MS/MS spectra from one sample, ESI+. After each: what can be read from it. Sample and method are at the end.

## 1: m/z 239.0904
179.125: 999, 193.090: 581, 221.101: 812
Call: Ion formula probably C12H15O5+. This scan alone may not settle the call. Some main peaks are unassigned, so the spectrum may be mixed. RT = 10.3 min

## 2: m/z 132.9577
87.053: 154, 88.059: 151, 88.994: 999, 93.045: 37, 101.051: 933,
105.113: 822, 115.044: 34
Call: Likely inorganic or metal-containing ion. This scan alone may not settle the call. RT = 10.2 min

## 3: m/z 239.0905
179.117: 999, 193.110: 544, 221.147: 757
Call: Ion formula probably C12H15O5+. This scan alone may not settle the call. Some main peaks are unassigned, so the spectrum may be mixed. RT = 10.3 min

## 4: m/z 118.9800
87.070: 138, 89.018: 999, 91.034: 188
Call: Likely inorganic or metal-containing ion. This scan alone may not settle the call. RT = 10.3 min

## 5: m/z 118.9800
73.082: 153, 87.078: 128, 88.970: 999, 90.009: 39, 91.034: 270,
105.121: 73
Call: Likely inorganic or metal-containing ion. This scan alone may not settle the call. RT = 10.3 min

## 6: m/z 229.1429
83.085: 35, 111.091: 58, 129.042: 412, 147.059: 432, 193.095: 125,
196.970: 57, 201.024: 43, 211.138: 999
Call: Ion formula probably C12H21O4+. This scan alone may not settle the call. Some main peaks are unassigned, so the spectrum may be mixed. RT = 10.3 min

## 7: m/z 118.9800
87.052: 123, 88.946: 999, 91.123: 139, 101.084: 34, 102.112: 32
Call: Likely inorganic or metal-containing ion. This scan alone may not settle the call. RT = 10.2 min

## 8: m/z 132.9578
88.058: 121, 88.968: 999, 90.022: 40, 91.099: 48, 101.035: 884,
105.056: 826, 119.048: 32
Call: Likely inorganic or metal-containing ion. This scan alone may not settle the call. RT = 10.3 min

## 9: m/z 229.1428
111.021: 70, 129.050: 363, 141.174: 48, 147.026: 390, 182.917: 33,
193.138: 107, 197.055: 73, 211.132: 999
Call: Ion formula probably C12H21O4+. This scan alone may not settle the call. RT = 10.3 min.
Fragment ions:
- m/z 211.132 C12H19O3+ (loss of H2O)

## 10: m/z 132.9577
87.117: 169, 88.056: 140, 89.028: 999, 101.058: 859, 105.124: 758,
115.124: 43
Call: Likely inorganic or metal-containing ion. This scan alone may not settle the call. RT = 10.2 min

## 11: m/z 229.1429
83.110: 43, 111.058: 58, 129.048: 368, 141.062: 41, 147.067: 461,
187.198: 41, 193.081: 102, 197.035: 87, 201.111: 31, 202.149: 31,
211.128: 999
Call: Ion formula probably C12H21O4+. This scan alone may not settle the call. Some main peaks are unassigned, so the spectrum may be mixed. RT = 10.3 min

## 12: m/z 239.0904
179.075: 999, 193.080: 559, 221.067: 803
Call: Ion formula probably C12H15O5+. This scan alone may not settle the call. Some main peaks are unassigned, so the spectrum may be mixed. RT = 10.2 min

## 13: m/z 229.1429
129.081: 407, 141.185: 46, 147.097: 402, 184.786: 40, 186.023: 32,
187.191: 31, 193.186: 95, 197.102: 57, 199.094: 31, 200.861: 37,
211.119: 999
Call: Ion formula C12H21O4+; adduct and structure open. This scan alone may not settle the call. Some main peaks are unassigned, so the spectrum may be mixed. RT = 10.2 min

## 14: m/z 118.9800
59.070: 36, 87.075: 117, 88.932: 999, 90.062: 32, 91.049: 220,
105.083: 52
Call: Likely inorganic or metal-containing ion. This scan alone may not settle the call. RT = 10.3 min

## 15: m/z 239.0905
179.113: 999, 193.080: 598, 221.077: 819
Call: Ion formula probably C12H15O5+. This scan alone may not settle the call. Some main peaks are unassigned, so the spectrum may be mixed. RT = 10.3 min

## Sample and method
Mass spectrometer: LTQ Orbitrap Velos (Thermo Scientific)
Study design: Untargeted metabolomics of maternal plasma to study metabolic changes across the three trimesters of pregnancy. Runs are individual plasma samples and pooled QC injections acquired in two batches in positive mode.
Run details: run type: pooled QC
Title: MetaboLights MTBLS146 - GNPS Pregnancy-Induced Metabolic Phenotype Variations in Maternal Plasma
Keywords: Homo sapiens
